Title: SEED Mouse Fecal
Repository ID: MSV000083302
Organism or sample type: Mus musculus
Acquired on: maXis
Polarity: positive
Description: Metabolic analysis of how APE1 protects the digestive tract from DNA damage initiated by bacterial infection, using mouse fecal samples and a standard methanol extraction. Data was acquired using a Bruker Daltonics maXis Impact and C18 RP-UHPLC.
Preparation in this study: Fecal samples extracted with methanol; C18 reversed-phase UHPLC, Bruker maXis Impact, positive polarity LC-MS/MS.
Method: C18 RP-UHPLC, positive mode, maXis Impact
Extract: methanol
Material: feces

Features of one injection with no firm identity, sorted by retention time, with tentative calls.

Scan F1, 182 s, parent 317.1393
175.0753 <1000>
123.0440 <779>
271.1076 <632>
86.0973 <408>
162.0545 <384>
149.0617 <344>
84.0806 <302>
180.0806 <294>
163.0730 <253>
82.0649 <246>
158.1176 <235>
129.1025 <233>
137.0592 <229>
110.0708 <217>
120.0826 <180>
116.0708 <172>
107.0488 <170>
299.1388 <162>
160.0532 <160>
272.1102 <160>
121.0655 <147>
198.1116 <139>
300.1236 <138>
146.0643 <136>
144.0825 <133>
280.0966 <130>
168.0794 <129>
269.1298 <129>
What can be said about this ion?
Fragments with one fitting formula: 116.0708 C5H10NO2+, 86.0973 C5H12N+, 84.0806 C5H10N+. No confident formula. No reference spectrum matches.

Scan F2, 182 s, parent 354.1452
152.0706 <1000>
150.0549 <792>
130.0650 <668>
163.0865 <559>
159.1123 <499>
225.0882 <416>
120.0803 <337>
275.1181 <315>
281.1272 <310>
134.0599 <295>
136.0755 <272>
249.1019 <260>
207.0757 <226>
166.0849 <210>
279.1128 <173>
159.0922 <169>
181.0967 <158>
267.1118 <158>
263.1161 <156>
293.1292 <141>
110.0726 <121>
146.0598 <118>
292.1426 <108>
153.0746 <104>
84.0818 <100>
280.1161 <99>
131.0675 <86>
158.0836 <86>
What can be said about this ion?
Mass differences fit C2H5NO2 to 279.1128. Fragment formulas: 163.0865 C9H11N2O+, 152.0706 C8H10NO2+, 150.0549 C8H8NO2+, 130.0650 C9H8N+. C19H20N3O4+; most likely C19H19N3O4 as [M+H]+. No structure assigned.
Candidates for C19H19N3O4 [M+H]+, with the chance of each: 46% Cc1ncc(CO)c(C2NC(C(=O)O)Cc3c2[nH]c2ccccc32)c1O; 9% Cc1ncc(CO)c(C=NC(Cc2c[nH]c3ccccc23)C(=O)O)c1O; 3% O=C(O)C1=CC(=CC=NC(Cc2c[nH]c3ccccc23)C(=O)O)CCN1; 42% other

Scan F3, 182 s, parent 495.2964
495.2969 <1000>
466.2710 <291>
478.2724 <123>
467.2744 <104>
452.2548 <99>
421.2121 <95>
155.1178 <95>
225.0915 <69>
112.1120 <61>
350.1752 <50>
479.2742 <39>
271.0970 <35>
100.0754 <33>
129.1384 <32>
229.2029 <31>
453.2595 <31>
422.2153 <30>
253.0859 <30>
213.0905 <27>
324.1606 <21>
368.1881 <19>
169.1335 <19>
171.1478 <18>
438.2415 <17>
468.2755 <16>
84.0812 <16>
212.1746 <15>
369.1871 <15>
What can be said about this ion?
Mass differences fit NH3 to 478.2724. Fragments: 478.2724 C28H36N3O4+, 466.2710 C27H36N3O4+, 452.2548 C26H34N3O4+, 421.2121 C25H29N2O4+, 225.0915 C15H13O2+, 155.1178 C8H15N2O+. C28H39N4O4+; most likely C28H38N4O4 as [M+H]+. No structure assigned. Likely class: Macrolactams.
Candidates for C28H38N4O4 [M+H]+, with the chance of each: 17% O=C1CC2NCCCNCCCCN(CCCN1)C(=O)CCc1ccc(O)c(c1)Oc1ccc2cc1 (in silico); 83% other

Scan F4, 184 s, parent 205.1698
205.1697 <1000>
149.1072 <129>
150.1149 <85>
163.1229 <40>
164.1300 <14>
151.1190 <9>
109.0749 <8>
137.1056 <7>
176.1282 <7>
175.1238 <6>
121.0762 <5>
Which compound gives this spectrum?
Mass differences fit C3H6 to 163.1229, C4H8 to 149.1072. C13H21N2+; most likely C13H20N2 as [M+H]+. No structure assigned. This scan alone may not settle the call.

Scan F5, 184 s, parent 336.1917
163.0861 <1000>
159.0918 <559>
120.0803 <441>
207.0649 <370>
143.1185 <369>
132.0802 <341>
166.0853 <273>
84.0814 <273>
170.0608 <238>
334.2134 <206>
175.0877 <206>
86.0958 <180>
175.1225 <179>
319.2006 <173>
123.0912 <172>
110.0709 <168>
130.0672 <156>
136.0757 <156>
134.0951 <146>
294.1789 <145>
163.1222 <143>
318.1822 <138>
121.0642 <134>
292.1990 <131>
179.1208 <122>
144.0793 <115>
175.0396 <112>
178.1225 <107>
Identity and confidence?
Mass differences fit H2O to 318.1822, C2H2O to 294.1789, CO2 to 292.1990. C17H26N3O4+; most likely C17H25N3O4 as [M+H]+. No structure assigned.

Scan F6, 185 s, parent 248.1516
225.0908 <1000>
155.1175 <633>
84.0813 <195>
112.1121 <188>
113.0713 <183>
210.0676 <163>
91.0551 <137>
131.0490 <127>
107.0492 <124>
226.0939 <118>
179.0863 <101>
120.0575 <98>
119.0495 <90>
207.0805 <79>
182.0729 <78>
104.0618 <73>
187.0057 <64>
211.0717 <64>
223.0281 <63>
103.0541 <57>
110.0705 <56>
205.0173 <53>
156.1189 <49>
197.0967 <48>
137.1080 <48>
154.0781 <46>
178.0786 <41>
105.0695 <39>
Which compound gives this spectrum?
Fragments with one fitting formula: 112.1121 C7H14N+, 84.0813 C5H10N+. No confident formula. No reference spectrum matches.

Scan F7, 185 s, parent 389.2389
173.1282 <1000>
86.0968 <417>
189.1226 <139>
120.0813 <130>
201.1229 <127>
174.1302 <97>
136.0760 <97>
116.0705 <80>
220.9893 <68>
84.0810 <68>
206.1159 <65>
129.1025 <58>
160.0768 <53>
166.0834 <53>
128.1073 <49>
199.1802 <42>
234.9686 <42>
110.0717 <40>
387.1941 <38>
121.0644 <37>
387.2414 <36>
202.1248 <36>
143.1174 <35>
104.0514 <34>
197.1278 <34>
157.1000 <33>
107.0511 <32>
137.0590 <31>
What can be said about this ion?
Assigned ions: 173.1282 C8H17N2O2+, 86.0968 C5H12N+. Ion formula probably C17H33N4O6+.

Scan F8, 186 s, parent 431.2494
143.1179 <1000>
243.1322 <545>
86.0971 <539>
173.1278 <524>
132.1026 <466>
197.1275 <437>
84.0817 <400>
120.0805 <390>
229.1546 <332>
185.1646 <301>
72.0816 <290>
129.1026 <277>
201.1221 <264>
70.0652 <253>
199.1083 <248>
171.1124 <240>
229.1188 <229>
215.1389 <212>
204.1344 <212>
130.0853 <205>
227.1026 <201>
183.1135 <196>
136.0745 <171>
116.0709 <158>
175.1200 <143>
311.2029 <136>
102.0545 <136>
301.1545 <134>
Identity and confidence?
C19H35N4O7+; most likely C19H34N4O7 as [M+H]+. No structure assigned. This scan alone may not settle the call.
